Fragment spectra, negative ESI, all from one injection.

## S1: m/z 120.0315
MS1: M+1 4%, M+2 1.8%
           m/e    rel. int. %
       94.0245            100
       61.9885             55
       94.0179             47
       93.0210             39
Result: Ion formula probably C4H2N5-. Much of the strong signal is not assigned to this ion. RT 3.8 min. Energy setting: 40.

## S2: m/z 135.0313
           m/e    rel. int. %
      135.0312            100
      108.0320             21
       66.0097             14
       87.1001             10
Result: Ion formula probably C5H3N4O-. The spectrum may be mixed. RT 3.7 min. Energy setting: 10.

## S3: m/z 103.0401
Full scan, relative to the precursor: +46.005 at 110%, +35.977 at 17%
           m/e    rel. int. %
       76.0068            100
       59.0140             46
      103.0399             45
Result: The ion is C4H7O3-. A better scan would help confirm this. RT 3.7 min. Energy setting: 40.

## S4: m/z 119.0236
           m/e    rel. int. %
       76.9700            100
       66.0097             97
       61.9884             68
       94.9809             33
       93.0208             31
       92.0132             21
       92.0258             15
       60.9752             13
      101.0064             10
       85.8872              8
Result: No annotation. The spectrum may be mixed. RT 3.6 min. Energy setting: 40.

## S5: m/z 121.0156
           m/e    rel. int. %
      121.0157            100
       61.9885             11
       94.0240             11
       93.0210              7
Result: Ion formula probably C4HN4O-. A better scan would help confirm this. The spectrum may be mixed. RT 3.7 min. Energy setting: 40.

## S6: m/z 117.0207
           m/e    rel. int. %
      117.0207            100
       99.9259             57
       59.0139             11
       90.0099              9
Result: Ion formula probably C5HN4-. Another ion of the same compound would help confirm this. The spectrum may be mixed. RT 3.7 min. Energy setting: 40.

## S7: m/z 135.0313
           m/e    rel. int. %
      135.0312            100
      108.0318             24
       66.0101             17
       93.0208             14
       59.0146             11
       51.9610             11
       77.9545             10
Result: Ion formula probably C5H3N4O-. The call may need more than this one scan. The spectrum may be mixed. RT 3.8 min. Energy setting: 10.

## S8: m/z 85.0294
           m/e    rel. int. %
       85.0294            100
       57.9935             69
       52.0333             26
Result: The ion is C4H5O2-. Another ion of the same compound would help confirm this. The spectrum may be mixed. RT 3.8 min. Energy setting: 10.

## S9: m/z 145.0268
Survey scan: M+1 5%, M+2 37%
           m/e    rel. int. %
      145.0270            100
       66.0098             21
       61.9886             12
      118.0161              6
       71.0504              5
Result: The ion is C5HN6-. RT 3.6 min. Energy setting: 40.

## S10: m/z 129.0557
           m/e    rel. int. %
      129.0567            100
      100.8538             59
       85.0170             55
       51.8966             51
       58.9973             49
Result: Ion formula probably C6H9O3-. Much of the strong signal is not assigned to this ion. The spectrum may be mixed. RT 3.7 min. Energy setting: 30.

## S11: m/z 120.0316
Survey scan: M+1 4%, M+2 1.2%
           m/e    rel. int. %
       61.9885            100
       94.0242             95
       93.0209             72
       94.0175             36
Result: Ion formula probably C4H2N5-. Much of the strong signal is not assigned to this ion. RT 3.7 min. Energy setting: 40.

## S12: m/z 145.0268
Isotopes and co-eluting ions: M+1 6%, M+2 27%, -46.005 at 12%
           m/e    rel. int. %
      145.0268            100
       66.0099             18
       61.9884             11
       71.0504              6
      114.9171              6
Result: Ion formula probably C5HN6-. A better scan would help confirm this. RT 3.7 min. Energy setting: 40.

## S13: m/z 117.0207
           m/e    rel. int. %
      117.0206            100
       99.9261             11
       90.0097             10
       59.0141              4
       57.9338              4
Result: The ion is C5HN4-. Another ion of the same compound would help confirm this. The spectrum may be mixed. RT 3.8 min. Energy setting: 40.

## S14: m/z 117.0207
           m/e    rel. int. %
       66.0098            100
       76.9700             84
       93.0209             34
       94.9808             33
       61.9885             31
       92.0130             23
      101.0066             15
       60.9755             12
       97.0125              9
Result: The ion is C5HN4-. Another ion of the same compound would help confirm this. Much of the strong signal is not assigned to this ion. The spectrum may be mixed. RT 3.8 min. Energy setting: 40.

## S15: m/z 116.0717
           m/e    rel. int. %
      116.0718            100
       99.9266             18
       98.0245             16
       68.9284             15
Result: Ion formula probably C5H10NO2-. The spectrum may be mixed. RT 3.6 min. Energy setting: 30.

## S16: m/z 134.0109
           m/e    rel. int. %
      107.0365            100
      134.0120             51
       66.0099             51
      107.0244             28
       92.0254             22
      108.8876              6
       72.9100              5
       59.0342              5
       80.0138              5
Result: No annotation. The spectrum may be mixed. RT 3.8 min. Energy setting: 40.

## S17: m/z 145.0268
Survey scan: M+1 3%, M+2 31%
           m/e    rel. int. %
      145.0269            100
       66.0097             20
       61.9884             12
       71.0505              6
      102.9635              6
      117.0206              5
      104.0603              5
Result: Ion formula probably C5HN6-. A better scan would help confirm this. RT 3.9 min. Energy setting: 40.

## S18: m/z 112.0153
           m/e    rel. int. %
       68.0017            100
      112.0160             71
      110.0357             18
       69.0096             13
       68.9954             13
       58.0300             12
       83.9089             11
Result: C3H2N3O2-; most likely C3H3N3O2 as [M-H]-. No structure assigned. A better scan would help confirm this. (p = 0.77) The spectrum may be mixed. RT 3.8 min. Energy setting: 40.
Peak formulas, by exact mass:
- 68.0017 C2N2O-•
- 69.0096 C2HN2O- loss of HNCO
- 112.0160 C3H2N3O2- (precursor)

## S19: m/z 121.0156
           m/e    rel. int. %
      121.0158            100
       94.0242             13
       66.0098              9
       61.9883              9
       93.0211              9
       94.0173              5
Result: Ion formula probably C4HN4O-. A better scan would help confirm this. The spectrum may be mixed. RT 3.9 min. Energy setting: 40.

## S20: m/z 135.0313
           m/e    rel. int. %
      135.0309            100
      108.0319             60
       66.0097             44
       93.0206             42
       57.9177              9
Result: The ion is C5H3N4O-. (p = 1.00) The spectrum may be mixed. RT 3.6 min. Energy setting: 10.

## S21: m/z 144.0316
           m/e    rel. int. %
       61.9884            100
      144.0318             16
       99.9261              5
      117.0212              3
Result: Ion formula probably C6H2N5-. Much of the strong signal is not assigned to this ion. The spectrum may be mixed. RT 3.7 min. Energy setting: 40.

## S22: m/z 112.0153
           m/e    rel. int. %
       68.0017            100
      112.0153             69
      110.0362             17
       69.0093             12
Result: C3H2N3O2-; most likely C3H3N3O2 as [M-H]-. No structure assigned. (p = 0.83) The spectrum may be mixed. RT 3.9 min. Energy setting: 40.
Peak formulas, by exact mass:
- 68.0017 C2N2O-•
- 69.0093 C2HN2O- loss of HNCO
- 112.0153 C3H2N3O2- (precursor)

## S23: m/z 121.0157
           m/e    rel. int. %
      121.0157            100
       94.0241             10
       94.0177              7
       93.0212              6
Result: Ion formula probably C4HN4O-. The spectrum may be mixed. RT 3.8 min. Energy setting: 40.

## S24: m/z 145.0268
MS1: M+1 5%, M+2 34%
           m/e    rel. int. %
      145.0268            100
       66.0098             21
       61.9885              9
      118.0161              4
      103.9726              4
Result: The ion is C5HN6-. RT 3.8 min. Energy setting: 40.

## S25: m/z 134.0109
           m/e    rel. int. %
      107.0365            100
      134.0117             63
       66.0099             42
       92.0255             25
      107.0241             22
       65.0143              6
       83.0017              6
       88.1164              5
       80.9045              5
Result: No confident match or formula. The spectrum may be mixed. RT 3.7 min. Energy setting: 40.

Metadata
Acquired on: Thermo Orbitrap Exploris 120
Run type: pooled QC
Method: QC scan range m/z 70-160
This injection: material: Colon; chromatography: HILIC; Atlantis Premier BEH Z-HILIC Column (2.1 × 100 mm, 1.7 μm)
Data set: Untargeted metabolomics of the colon tissues from TIGARf/f mice and TIGARf/fVil1-Cre mice
Accession: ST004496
